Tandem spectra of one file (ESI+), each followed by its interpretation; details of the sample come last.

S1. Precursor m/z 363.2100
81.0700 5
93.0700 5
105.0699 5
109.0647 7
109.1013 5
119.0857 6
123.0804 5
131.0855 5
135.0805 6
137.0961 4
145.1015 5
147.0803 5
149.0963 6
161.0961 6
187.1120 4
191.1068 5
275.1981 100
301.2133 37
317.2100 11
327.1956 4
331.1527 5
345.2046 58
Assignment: Small ions: 149.0963 C10H13O+, 145.1015 C11H13+, 135.0805 C9H11O+, 119.0857 C9H11+. Retention time: 9.3 min.

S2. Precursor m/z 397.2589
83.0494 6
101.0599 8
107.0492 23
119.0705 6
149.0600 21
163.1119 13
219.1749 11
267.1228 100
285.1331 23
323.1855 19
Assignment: Likely CC(C)(C)c1cc(CCC(=O)OCC(CO)(CO)CO)cc(C(C)(C)C)c1O (C22H36O6, [M+H]+). Retention time: 9.4 min.
Ranked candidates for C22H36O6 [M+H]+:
- CC(C)(C)c1cc(CCC(=O)OCC(CO)(CO)CO)cc(C(C)(C)C)c1O: 71%
- CC(C)(C)c1cc(CCC(=O)C(O)C(CO)(CO)CO)cc(C(C)(C)C)c1O: 3%
- something else: 26%
Peaks:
- m/z 323.1855 C18H27O5+
- m/z 285.1331 C14H21O6+
- m/z 267.1228 C14H19O5+
- m/z 219.1749 C15H23O+ (*Cc1cc(C(C)(C)C)c(O)c(C(C)(C)C)c1)
- m/z 163.1119 C11H15O+
- m/z 149.0600 C9H9O2+
- m/z 119.0705 C5H11O3+ (*CC(CO)(CO)CO)
- m/z 107.0492 C7H7O+ hydroxybenzyl
- m/z 101.0599 C5H9O2+
- m/z 83.0494 C5H7O+

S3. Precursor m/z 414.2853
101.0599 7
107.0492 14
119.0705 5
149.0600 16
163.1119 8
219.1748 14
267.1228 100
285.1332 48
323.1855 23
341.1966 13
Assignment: The ion is C22H40NO6+. Some main peaks are unassigned, so the spectrum may be mixed. Retention time: 9.4 min.

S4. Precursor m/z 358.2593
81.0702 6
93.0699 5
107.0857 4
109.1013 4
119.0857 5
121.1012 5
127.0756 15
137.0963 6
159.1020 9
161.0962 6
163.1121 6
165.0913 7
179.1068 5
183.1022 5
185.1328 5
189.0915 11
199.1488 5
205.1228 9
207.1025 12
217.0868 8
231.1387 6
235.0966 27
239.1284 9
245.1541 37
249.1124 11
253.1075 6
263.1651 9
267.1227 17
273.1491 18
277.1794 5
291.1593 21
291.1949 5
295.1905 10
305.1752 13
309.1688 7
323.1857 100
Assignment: Small ions: 159.1020 C8H15O3+, 137.0963 C9H13O+, 127.0756 C7H11O2+, 119.0857 C9H11+, 81.0702 C6H9+. Retention time: 9.4 min.

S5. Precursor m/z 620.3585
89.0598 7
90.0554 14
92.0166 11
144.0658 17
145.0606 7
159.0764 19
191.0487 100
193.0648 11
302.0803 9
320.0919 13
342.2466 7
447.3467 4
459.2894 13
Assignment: Small ions: 159.0764 C6H11N2O3+, 145.0606 C5H9N2O3+, 144.0658 C6H10NO3+, 90.0554 C3H8NO2+, 89.0598 C4H9O2+. Retention time: 9.4 min.

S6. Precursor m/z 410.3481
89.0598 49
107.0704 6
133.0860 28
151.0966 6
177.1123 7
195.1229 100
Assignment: Likely formula C21H44O6 ([M+NH4]+, ion C21H48NO6+). Retention time: 9.5 min.
Peaks:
- m/z 195.1229 C8H19O5+
- m/z 151.0966 C6H15O4+
- m/z 107.0704 C4H11O3+

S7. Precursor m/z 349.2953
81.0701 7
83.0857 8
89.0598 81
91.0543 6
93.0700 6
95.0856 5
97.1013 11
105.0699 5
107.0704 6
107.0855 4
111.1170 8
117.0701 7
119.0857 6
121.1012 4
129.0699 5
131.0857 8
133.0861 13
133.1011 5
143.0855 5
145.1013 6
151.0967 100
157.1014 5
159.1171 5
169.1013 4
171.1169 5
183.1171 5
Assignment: Likely formula C19H40O5 ([M+H]+, ion C19H41O5+). Class: Organooxygen compounds. Retention time: 9.5 min.
Ranked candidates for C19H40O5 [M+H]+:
- 2-[2-[2-(2-undecoxyethoxy)ethoxy]ethoxy]ethanol, CCCCCCCCCCCOCCOCCOCCOCCO: 38%
- 2-[2-[2-(2-undecan-5-yloxyethoxy)ethoxy]ethoxy]ethanol, CCCCCCC(CCCC)OCCOCCOCCOCCO: 4%
- something else: 58%
Peaks:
- m/z 159.1171 C12H15+
- m/z 151.0967 C6H15O4+
- m/z 145.1013 C11H13+
- m/z 133.1011 C10H13+
- m/z 131.0857 C10H11+
- m/z 121.1012 C9H13+
- m/z 119.0857 C9H11+
- m/z 117.0701 C9H9+
- m/z 111.1170 C8H15+
- m/z 107.0855 C8H11+
- m/z 107.0704 C4H11O3+
- m/z 105.0699 C8H9+
- m/z 97.1013 C7H13+
- m/z 95.0856 C7H11+
- m/z 93.0700 C7H9+
- m/z 91.0543 C7H7+
- m/z 83.0857 C6H11+
- m/z 81.0701 C6H9+

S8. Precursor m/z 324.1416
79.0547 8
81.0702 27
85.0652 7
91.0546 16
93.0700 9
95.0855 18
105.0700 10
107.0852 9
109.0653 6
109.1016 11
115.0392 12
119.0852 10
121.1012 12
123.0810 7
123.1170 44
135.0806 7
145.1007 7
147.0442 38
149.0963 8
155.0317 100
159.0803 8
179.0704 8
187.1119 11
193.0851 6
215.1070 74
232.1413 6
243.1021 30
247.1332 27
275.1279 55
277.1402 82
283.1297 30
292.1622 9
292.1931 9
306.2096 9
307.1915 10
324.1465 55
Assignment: Small ions: 149.0963 C10H13O+, 145.1007 C11H13+, 135.0806 C9H11O+, 123.1170 C9H15+, 123.0810 C8H11O+, 121.1012 C9H13+, 119.0852 C9H11+, 115.0392 C5H7O3+, 109.1016 C8H13+, 109.0653 C7H9O+, 107.0852 C8H11+, 105.0700 C8H9+, 95.0855 C7H11+, 93.0700 C7H9+, 91.0546 C7H7+, 85.0652 C5H9O+, 81.0702 C6H9+, 79.0547 C6H7+. Commonly read as 91.0546 (benzyl or tropylium), though other structures fit. Retention time: 9.8 min.

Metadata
Species: Pseudo-nitzschia delicatissima
Mass spectrometer: Q-Exactive
Extract: filtered (DOM)
Material: culture dissolved organic matter
Study: Pseudonitzschia Metabolomes
MassIVE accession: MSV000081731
